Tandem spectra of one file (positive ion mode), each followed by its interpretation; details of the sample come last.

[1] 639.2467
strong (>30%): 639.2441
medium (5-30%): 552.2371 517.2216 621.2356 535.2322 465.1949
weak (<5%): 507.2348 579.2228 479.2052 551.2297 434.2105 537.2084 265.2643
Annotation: Ion C35H35N4O8+, likely [M+H]+ of C35H34N4O8; structure open. Class: Tetrapyrroles and derivatives. Elutes at 5.2 min.
Peaks: 639.2441: C35H35N4O8+ (precursor); 621.2356: C35H33N4O7+ loss of H2O; 579.2228: C33H31N4O6+ loss of C2H4O2; 551.2297: C32H31N4O5+ loss of C3H4O3; 537.2084: C28H31N3O8+•; 479.2052: C28H31O7+ loss of C7H4N4O

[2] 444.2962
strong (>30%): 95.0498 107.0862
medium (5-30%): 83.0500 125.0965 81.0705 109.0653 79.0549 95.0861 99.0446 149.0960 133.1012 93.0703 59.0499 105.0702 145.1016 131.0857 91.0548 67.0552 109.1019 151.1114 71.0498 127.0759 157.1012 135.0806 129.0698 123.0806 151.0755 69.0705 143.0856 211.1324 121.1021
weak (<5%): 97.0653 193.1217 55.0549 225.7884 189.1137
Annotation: Ion C23H42NO7+, likely [M+NH4]+ of C23H38O7; structure open. Elutes at 2.8 min.
Peaks: 211.1324: C12H19O3+; 193.1217: C12H17O2+; 189.1137: C9H17O4+; 157.1012: C12H13+; 151.1114: C10H15O+; 151.0755: C9H11O2+; 149.0960: C10H13O+; 145.1016: C11H13+; 143.0856: C11H11+; 135.0806: C9H11O+; 133.1012: C10H13+; 131.0857: C10H11+; 129.0698: C10H9+; 127.0759: C7H11O2+; 125.0965: C8H13O+; 123.0806: C8H11O+; 121.1021: C9H13+; 109.1019: C8H13+; 109.0653: C7H9O+; 107.0862: C8H11+; 105.0702: C8H9+; 99.0446: C5H7O2+; 97.0653: C6H9O+; 95.0861: C7H11+; 95.0498: C6H7O+; 93.0703: C7H9+; 91.0548: C7H7+; 83.0500: C5H7O+; 81.0705: C6H9+; 79.0549: C6H7+; 71.0498: C4H7O+; 69.0705: C5H9+; 67.0552: C5H7+; 59.0499: C3H7O+; 55.0549: C4H7+

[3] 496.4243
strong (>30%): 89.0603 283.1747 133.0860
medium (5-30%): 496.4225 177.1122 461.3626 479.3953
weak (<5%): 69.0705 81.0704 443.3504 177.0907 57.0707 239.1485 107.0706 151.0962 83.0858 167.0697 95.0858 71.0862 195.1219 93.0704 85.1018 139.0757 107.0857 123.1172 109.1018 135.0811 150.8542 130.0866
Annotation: Ion C26H58NO7+, likely [M+NH4]+ of C26H54O7; structure open. Elutes at 6.0 min.
Possible structures for C26H54O7 [M+NH4]+ (probability): 30% 3,6,9,12,15,18-Hexaoxadotriacontan-1-ol, CCCCCCCCCCCCCCOCCOCCOCCOCCOCCOCCO; 7% CCCCCCCCCCCCC(C)OCCOCCOCCOCCOCCOCCO (in silico); 63% something else
Peaks: 496.4225: C26H58NO7+ (precursor); 479.3953: C26H55O7+ loss of NH3; 283.1747: C12H27O7+; 81.0704: C6H9+; 69.0705: C5H9+

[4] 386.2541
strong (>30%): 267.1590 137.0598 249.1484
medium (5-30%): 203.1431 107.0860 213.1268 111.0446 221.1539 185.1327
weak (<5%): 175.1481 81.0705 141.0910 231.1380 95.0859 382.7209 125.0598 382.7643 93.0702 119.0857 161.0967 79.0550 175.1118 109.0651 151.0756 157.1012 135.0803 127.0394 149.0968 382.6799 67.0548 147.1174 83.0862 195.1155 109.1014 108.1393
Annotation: Ion C20H36NO6+, likely [M+NH4]+ of C20H32O6; structure open. Elutes at 4.3 min.
Peaks: 267.1590: C15H23O4+ loss of C5H13NO2; 221.1539: C14H21O2+ loss of C6H15NO4; 203.1431: C14H19O+ loss of C6H17NO5; 185.1327: C14H17+; 175.1481: C13H19+; 141.0910: C8H13O2+; 137.0598: C8H9O2+; 111.0446: C6H7O2+; 107.0860: C8H11+; 95.0859: C7H11+; 81.0705: C6H9+

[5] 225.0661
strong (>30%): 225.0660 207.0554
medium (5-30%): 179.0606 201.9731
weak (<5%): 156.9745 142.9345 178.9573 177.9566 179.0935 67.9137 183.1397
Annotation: Likely phenazine-1-carboxylic acid, O=C(O)c1cccc2nc3ccccc3nc12 (C13H8N2O2, [M+H]+). Elutes at 5.7 min.
Possible structures for C13H8N2O2 [M+H]+ (probability): 88% phenazine-1-carboxylic acid, O=C(O)c1cccc2nc3ccccc3nc12; 12% something else
Peaks: 225.0660: C13H9N2O2+ (precursor); 207.0554: C13H7N2O+ loss of H2O; 179.0606: C12H7N2+ loss of CH2O2

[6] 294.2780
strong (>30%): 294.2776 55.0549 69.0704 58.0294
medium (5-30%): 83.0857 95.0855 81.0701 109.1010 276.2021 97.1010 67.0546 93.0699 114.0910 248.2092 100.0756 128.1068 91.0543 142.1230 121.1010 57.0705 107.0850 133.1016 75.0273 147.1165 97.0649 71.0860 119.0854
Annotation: A weak lead: FA 18:2 amide of methylamine, C19H35NO, [M+H]+. Elutes at 4.5 min.
Peaks: 294.2776: C19H36NO+ (precursor); 147.1165: C11H15+ loss of C8H21NO; 142.1230: C8H16NO+ loss of C11H20; 133.1016: C10H13+ loss of C9H23NO; 128.1068: C7H14NO+ loss of C12H22; 121.1010: C9H13+ loss of C10H23NO; 119.0854: C9H11+ loss of C10H25NO; 114.0910: C6H12NO+ loss of C13H24; 109.1010: C8H13+ loss of C11H23NO; 107.0850: C8H11+ loss of C11H25NO; 100.0756: C5H10NO+ loss of C14H26; 97.1010: C7H13+ loss of C12H23NO; 97.0649: C6H9O+ loss of C13H27N; 95.0855: C7H11+ loss of C12H25NO; 93.0699: C7H9+; 91.0543: C7H7+; 83.0857: C6H11+; 81.0701: C6H9+; 71.0860: C5H11+; 69.0704: C5H9+; 67.0546: C5H7+; 58.0294: C2H4NO+; 57.0705: C4H9+; 55.0549: C4H7+

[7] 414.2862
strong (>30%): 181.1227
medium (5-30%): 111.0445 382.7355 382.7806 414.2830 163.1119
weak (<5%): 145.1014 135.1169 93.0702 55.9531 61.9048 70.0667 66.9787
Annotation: Best ion formula, uncertain: C22H40NO6+. Elutes at 4.4 min.
Peaks: 414.2830: C22H40NO6+ (precursor); 181.1227: C11H17O2+; 163.1119: C11H15O+; 145.1014: C11H13+; 135.1169: C10H15+; 111.0445: C6H7O2+

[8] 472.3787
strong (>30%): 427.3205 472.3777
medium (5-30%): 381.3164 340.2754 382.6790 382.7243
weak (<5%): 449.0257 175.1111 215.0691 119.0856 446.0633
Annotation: Best ion formula, uncertain: C30H50NO3+. Elutes at 5.9 min.
Peaks: 472.3777: C30H50NO3+ (precursor); 427.3205: C28H43O3+ loss of C2H7N; 381.3164: C27H41O+ loss of C3H9NO2; 340.2754: C24H36O+•

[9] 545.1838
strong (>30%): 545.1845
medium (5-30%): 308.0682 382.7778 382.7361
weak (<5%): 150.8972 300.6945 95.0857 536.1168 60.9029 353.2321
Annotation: The ion is C32H30KN2O4+. Another ion of the same compound would help confirm this. Elutes at 4.3 min.

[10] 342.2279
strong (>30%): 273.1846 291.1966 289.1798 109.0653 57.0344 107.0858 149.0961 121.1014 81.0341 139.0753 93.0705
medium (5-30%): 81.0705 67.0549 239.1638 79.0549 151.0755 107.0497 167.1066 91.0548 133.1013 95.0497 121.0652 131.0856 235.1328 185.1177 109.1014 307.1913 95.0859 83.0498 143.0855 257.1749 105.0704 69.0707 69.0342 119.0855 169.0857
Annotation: Ion C18H32NO5+, likely [M+NH4]+ of C18H28O5; structure open. Elutes at 3.1 min.
Peaks: 307.1913: C18H27O4+ loss of H2O + NH3; 289.1798: C18H25O3+ loss of 2 H2O + NH3; 257.1749: C14H25O4+ loss of C4H7NO; 239.1638: C14H23O3+ loss of C4H9NO2; 185.1177: C10H17O3+ loss of C8H15NO2; 169.0857: C9H13O3+ loss of C9H19NO2; 167.1066: C10H15O2+ loss of C8H17NO3; 151.0755: C9H11O2+ loss of C9H21NO3; 149.0961: C10H13O+ loss of C8H19NO4; 143.0855: C11H11+ loss of C7H21NO5; 139.0753: C8H11O2+; 133.1013: C10H13+; 131.0856: C10H11+; 121.1014: C9H13+; 121.0652: C8H9O+; 119.0855: C9H11+; 109.1014: C8H13+; 109.0653: C7H9O+; 107.0858: C8H11+; 107.0497: C7H7O+; 105.0704: C8H9+; 95.0859: C7H11+; 95.0497: C6H7O+; 93.0705: C7H9+; 91.0548: C7H7+; 83.0498: C5H7O+; 81.0705: C6H9+; 81.0341: C5H5O+; 79.0549: C6H7+; 69.0707: C5H9+; 69.0342: C4H5O+; 67.0549: C5H7+; 57.0344: C3H5O+

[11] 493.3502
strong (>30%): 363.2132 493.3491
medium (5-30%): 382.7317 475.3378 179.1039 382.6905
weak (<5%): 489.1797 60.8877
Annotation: Ion C27H50NaO6+, likely [M+Na]+ of C27H50O6; structure open. Another ion of the same compound would help confirm this. Elutes at 6.0 min.
Peaks: 493.3491: C27H50NaO6+ (precursor); 475.3378: C27H48NaO5+ loss of H2O; 363.2132: C19H32NaO5+ loss of C8H18O; 179.1039: C9H16NaO2+

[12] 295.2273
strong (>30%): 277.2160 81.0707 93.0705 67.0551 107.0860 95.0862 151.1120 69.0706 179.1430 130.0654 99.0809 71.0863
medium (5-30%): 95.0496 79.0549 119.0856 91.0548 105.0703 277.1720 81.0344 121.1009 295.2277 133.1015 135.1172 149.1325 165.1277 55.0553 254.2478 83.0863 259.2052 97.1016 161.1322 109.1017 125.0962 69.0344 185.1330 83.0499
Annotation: A weak lead: FA 18:3;O, C18H30O3, [M+H]+. Elutes at 5.4 min.
Peaks: 295.2277: C18H31O3+ (precursor); 277.2160: C18H29O2+ loss of H2O; 259.2052: C18H27O+ loss of 2 H2O; 179.1430: C12H19O+ loss of C6H12O2; 165.1277: C11H17O+ loss of C7H14O2; 161.1322: C12H17+ loss of C6H14O3; 151.1120: C10H15O+ loss of C8H16O2; 149.1325: C11H17+ loss of C7H14O3; 135.1172: C10H15+ loss of C8H16O3; 133.1015: C10H13+ loss of C8H18O3; 125.0962: C8H13O+ loss of C10H18O2; 121.1009: C9H13+ loss of C9H18O3; 119.0856: C9H11+ loss of C9H20O3; 109.1017: C8H13+ loss of C10H18O3; 107.0860: C8H11+ loss of C10H20O3; 105.0703: C8H9+ loss of C10H22O3; 99.0809: C6H11O+ loss of C12H20O2; 97.1016: C7H13+ loss of C11H18O3; 95.0862: C7H11+; 95.0496: C6H7O+; 93.0705: C7H9+; 91.0548: C7H7+; 83.0863: C6H11+; 83.0499: C5H7O+; 81.0707: C6H9+; 81.0344: C5H5O+; 79.0549: C6H7+; 71.0863: C5H11+; 69.0706: C5H9+; 69.0344: C4H5O+; 67.0551: C5H7+; 55.0553: C4H7+

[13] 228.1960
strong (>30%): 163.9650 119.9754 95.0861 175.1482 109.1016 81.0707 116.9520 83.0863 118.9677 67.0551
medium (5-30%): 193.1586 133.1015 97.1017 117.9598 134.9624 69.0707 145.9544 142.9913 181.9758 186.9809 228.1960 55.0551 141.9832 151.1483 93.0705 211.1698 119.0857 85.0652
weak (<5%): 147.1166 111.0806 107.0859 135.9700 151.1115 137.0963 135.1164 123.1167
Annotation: The ion is C13H26NO2+. Elutes at 5.4 min.
Peaks: 228.1960: C13H26NO2+ (precursor); 211.1698: C13H23O2+ loss of NH3; 193.1586: C13H21O+ loss of H2O + NH3; 175.1482: C13H19+ loss of 2 H2O + NH3; 151.1483: C11H19+ loss of C2H7NO2; 151.1115: C10H15O+ loss of C3H11NO; 147.1166: C11H15+ loss of C2H11NO2; 133.1015: C10H13+ loss of C3H13NO2; 119.0857: C9H11+ loss of C4H15NO2; 111.0806: C7H11O+ loss of C6H15NO; 109.1016: C8H13+ loss of C5H13NO2; 107.0859: C8H11+ loss of C5H15NO2; 97.1017: C7H13+ loss of C6H13NO2; 95.0861: C7H11+ loss of C6H15NO2; 93.0705: C7H9+ loss of C6H17NO2; 85.0652: C5H9O+ loss of C8H17NO; 83.0863: C6H11+ loss of C7H15NO2; 81.0707: C6H9+ loss of C7H17NO2; 69.0707: C5H9+ loss of C8H17NO2; 67.0551: C5H7+ loss of C8H19NO2; 55.0551: C4H7+ loss of C9H19NO2

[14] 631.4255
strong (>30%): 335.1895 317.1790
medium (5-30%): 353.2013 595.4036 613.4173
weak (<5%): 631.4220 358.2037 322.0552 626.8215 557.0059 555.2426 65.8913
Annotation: Mass differences fit H2O to 613.4173, 2 H2O to 595.4036. Ranked ion formulas (unconfirmed): C34H65O6P2+ 0.61; C43H55N2O2+ 0.14. The first would be C34H64O6P2 as [M+H]+. Under C34H65O6P2+: assigned ions: 613.4173 C34H63O5P2+, 595.4036 C34H61O4P2+, 353.2013 C16H35O4P2+, 335.1895 C16H33O3P2+. Elutes at 4.5 min.

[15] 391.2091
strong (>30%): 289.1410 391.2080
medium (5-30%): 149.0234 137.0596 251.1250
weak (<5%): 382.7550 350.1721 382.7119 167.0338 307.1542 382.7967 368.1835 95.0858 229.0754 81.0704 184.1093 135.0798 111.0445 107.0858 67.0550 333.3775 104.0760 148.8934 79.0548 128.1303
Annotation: Ion C20H32NaO6+, likely [M+Na]+ of C20H32O6; structure open. Elutes at 4.3 min.
Peaks: 391.2080: C20H32NaO6+ (precursor); 289.1410: C15H22NaO4+ loss of C5H10O2; 251.1250: C12H20NaO4+ loss of C8H12O2; 149.0234: C8H5O3+; 137.0596: C8H9O2+

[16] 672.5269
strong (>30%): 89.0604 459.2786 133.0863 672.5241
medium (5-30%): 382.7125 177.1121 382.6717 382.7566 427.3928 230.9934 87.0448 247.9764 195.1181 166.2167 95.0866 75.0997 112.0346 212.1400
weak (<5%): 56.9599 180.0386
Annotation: Ion C34H74NO11+, likely [M+NH4]+ of C34H70O11; structure open. Class: Organooxygen compounds. Elutes at 5.9 min.
Possible structures for C34H70O11 [M+NH4]+ (probability): 28% CCCCCCCCCCCCCCOCCOCCOCCOCCOCCOCCOCCOCCOCCOCCO; 5% CCCCCCCCCCCCC(C)OCCOCCOCCOCCOCCOCCOCCOCCOCCOCCO (in silico); 67% something else
Peaks: 672.5241: C34H74NO11+ (precursor); 459.2786: C20H43O11+; 195.1181: C15H15+; 177.1121: C8H17O4+; 133.0863: C6H13O3+; 95.0866: C7H11+; 89.0604: C4H9O2+; 87.0448: C4H7O2+

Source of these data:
Organism: Pycnocoma chevalieri
Instrument: Q Exactive
Extract: ethyl acetate (100%)
Material: leaves
Method: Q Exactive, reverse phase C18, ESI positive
Dataset: sdiv ecometabolomics toydataset
